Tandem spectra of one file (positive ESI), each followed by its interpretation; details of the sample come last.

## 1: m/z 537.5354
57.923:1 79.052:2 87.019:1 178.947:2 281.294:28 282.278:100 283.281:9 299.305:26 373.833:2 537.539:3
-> Tentatively N-[2-(hexadecanoylamino)ethyl]hexadecanamide, CCCCCCCCCCCCCCCC(=O)NCCNC(=O)CCCCCCCCCCCCCCC or a related isomer (C34H68N2O2, [M+H]+). Eluted at 6.2 min.
Fragment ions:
- 281.294 C18H37N2+
- 282.278 C18H36NO+
- 299.305 C18H39N2O+
- 537.539 C34H69N2O2+ precursor
Candidates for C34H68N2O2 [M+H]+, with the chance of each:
- N-[2-(hexadecanoylamino)ethyl]hexadecanamide, CCCCCCCCCCCCCCCC(=O)NCCNC(=O)CCCCCCCCCCCCCCC, p=0.68
- none of these, p=0.32

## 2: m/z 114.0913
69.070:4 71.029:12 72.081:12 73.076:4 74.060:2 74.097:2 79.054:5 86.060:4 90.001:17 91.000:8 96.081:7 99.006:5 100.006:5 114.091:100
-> C6H12NO+; most likely C6H11NO as [M+H]+. No structure assigned. Eluted at 6.2 min.

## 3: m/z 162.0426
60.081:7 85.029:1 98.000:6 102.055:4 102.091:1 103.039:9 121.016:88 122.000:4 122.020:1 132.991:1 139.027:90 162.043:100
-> Probably not a sample metabolite as such: calcium adduct ion, CaC2H10N4O2+. Eluted at 6.4 min.

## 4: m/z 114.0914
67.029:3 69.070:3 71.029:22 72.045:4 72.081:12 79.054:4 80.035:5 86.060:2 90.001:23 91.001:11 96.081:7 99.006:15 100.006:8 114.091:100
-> Ion formula C6H12NO+; adduct and structure open. Eluted at 6.4 min.

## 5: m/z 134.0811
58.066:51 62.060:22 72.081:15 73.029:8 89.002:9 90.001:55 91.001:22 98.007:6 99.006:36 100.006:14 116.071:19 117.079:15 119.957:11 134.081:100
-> C5H12NO3+; most likely C5H11NO3 as [M+H]+. No structure assigned. Eluted at 6.5 min.

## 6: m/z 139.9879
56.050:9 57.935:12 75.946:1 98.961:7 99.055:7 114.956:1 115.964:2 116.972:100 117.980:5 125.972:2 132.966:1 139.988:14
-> Likely inorganic or metal-containing ion. This scan alone may not settle the call. Eluted at 6.6 min.

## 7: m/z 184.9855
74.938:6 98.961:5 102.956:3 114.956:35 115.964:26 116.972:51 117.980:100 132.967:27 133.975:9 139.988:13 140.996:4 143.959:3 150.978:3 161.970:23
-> Likely inorganic or metal-containing ion. Eluted at 6.2 min.

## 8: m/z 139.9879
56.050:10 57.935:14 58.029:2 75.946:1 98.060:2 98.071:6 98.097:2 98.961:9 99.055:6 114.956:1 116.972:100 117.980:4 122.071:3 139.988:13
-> Probably not a sample metabolite as such: nickel adduct ion, NiC4H6N2+. Eluted at 6.2 min.

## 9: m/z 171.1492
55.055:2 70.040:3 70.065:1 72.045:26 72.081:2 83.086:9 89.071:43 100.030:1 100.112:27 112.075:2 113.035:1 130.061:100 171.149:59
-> C9H19N2O+; most likely C9H18N2O as [M+H]+. No structure assigned. Eluted at 6.3 min.

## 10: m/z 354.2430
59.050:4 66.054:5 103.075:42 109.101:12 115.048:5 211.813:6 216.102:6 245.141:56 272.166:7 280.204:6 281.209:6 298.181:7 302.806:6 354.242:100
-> Tentative composition C23H32NO2+. Eluted at 6.5 min.
Fragment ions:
- 59.050 C3H7O+
- 103.075 C5H11O2+
- 109.101 C8H13+
- 216.102 C13H14NO2+ (loss of C10H18)
- 245.141 C15H19NO2+•
- 298.181 C19H24NO2+ (loss of C4H8)
- 354.242 C23H32NO2+ precursor
Candidates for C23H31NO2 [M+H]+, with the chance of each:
- C=CC(=CC=C(C)OC)N(c1ccc(OC)cc1)C(C)C=CC(C)=CC, p=0.12
- none of these, p=0.88

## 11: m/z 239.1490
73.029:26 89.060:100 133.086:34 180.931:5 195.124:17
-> [M+H]+ of C10H22O6, probably pentaethylene glycol, OCCOCCOCCOCCOCCO. Class: Organooxygen compounds. Eluted at 6.5 min.
Fragment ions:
- 73.029 C3H5O2+ (loss of C7H18O4)
- 89.060 C4H9O2+ (piece *CCOCCO)
- 133.086 C6H13O3+ (piece *CCOCCOCCO)
Candidates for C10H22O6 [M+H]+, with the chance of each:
- pentaethylene glycol, OCCOCCOCCOCCOCCO, p=0.87
- none of these, p=0.13

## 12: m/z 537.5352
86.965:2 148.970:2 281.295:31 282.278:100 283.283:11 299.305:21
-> Tentatively N-[2-(hexadecanoylamino)ethyl]hexadecanamide, CCCCCCCCCCCCCCCC(=O)NCCNC(=O)CCCCCCCCCCCCCCC or a related isomer (C34H68N2O2, [M+H]+). Class: Fatty Acyls. Eluted at 6.4 min.
Fragment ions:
- 281.295 C18H37N2+
- 282.278 C18H36NO+
- 299.305 C18H39N2O+
Candidates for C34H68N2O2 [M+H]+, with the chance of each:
- N-[2-(hexadecanoylamino)ethyl]hexadecanamide, CCCCCCCCCCCCCCCC(=O)NCCNC(=O)CCCCCCCCCCCCCCC, p=0.68
- none of these, p=0.32

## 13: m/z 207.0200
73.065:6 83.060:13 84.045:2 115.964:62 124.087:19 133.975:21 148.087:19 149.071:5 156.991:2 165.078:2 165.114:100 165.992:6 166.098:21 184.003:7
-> Formula: undetermined. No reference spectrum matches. Eluted at 6.2 min.

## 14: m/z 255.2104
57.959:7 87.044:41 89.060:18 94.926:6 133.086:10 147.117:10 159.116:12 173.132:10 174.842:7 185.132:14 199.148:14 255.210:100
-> Tentative composition C19H27+. This scan alone may not settle the call. Eluted at 6.4 min.

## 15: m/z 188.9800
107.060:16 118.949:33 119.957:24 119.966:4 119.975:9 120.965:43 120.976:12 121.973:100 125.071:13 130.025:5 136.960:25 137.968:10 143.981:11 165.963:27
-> Likely inorganic or metal-containing ion. Eluted at 6.6 min.

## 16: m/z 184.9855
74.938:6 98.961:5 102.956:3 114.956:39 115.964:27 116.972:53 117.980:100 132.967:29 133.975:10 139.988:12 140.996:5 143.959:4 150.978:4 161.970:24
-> Likely inorganic or metal-containing ion. Eluted at 6.5 min.

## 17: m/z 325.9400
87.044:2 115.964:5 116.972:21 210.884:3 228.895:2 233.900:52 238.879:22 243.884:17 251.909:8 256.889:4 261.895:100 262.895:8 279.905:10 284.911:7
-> Likely inorganic or metal-containing ion. Eluted at 6.2 min.

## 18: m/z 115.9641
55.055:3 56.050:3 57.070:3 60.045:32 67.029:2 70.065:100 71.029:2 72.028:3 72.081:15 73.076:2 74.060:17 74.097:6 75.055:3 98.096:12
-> Formula: undetermined. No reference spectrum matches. Eluted at 6.5 min.

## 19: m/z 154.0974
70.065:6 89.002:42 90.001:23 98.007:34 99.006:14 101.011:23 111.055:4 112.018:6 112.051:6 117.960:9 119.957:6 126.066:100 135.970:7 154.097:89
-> C7H12N3O+; most likely C7H11N3O as [M+H]+. No structure assigned. Eluted at 6.3 min.

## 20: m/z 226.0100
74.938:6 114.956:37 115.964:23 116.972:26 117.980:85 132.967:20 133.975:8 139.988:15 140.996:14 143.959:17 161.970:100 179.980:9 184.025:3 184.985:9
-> Likely inorganic or metal-containing ion. Eluted at 6.4 min.

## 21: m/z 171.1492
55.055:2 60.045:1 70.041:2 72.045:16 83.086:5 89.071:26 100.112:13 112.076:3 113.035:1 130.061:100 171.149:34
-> C9H19N2O+; most likely C9H18N2O as [M+H]+. No structure assigned. Much of the strong signal is not assigned to this ion. Eluted at 6.5 min.

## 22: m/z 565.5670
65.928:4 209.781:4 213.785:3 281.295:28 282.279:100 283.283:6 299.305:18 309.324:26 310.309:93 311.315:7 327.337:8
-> Likely N-[2-(hexadecanoylamino)ethyl]octadecanamide, CCCCCCCCCCCCCCCCCC(=O)NCCNC(=O)CCCCCCCCCCCCCCC or a close isomer (C36H72N2O2, [M+H]+). Class: Fatty Acyls. Eluted at 6.3 min.
Fragment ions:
- 281.295 C18H37N2+
- 282.279 C18H36NO+
- 299.305 C18H39N2O+
- 310.309 C20H40NO+
- 327.337 C20H43N2O+
Candidates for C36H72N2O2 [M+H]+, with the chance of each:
- N-[2-(hexadecanoylamino)ethyl]octadecanamide, CCCCCCCCCCCCCCCCCC(=O)NCCNC(=O)CCCCCCCCCCCCCCC, p=0.73
- none of these, p=0.27

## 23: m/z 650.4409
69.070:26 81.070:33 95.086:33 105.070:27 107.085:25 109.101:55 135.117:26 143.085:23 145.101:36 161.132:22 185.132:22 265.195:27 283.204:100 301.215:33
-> Tentative composition C40H60NO6+. Eluted at 6.2 min.
Fragment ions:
- 69.070 C5H9+
- 81.070 C6H9+
- 95.086 C7H11+
- 105.070 C8H9+
- 107.085 C8H11+
- 109.101 C8H13+
- 135.117 C10H15+
- 143.085 C11H11+
- 161.132 C12H17+
- 185.132 C14H17+
- 265.195 C20H25+
- 283.204 C20H27O+

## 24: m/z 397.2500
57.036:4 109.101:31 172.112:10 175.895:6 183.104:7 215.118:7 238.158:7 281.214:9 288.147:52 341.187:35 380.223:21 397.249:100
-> Small ions: 172.112 C12H14N+, 109.101 C8H13+. Formula: undetermined. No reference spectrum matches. Eluted at 6.2 min.

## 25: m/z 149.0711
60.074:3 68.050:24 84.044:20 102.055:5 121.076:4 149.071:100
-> C8H9N2O+; most likely C8H8N2O as [M+H]+. No structure assigned. Eluted at 6.5 min.
Fragment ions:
- 68.050 C4H6N+ (loss of C4H3NO)
- 84.044 C4H6NO+ (loss of C4H3N)
- 121.076 C7H9N2+ (loss of CO)
- 149.071 C8H9N2O+ precursor

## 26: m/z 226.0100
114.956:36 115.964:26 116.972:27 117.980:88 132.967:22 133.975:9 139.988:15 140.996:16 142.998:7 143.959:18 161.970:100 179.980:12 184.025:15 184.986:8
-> Likely inorganic or metal-containing ion. Eluted at 6.2 min.

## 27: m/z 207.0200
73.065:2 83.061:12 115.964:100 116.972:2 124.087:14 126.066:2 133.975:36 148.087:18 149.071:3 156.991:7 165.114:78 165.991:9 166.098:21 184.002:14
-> Formula: undetermined. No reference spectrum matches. Eluted at 6.4 min.

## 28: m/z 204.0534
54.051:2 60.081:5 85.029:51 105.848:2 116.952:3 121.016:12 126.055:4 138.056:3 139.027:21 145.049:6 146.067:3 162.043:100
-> C8H11KN3O+; most likely C8H11N3O as [M+K]+. No structure assigned. This ion alone may not settle the call. Eluted at 6.4 min.
Fragment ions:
- 121.016 C4H6KN2+ (loss of C4H5NO)
- 139.027 C4H8KN2O+ (loss of C4H3N)
- 162.043 C6H9KN3+ (loss of C2H2O)

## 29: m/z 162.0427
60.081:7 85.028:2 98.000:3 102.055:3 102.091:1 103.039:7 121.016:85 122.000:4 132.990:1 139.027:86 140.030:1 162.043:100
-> Probably not a sample metabolite as such: calcium adduct ion, CaC2H10N4O2+. Eluted at 6.2 min.

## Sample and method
Source given for the study: environmental samples
Mass spectrometer: Q Exactive
Preparation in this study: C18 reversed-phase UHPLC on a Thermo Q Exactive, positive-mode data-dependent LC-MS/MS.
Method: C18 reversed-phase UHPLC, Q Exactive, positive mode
Title: EMP 500 Metabolomics
Repository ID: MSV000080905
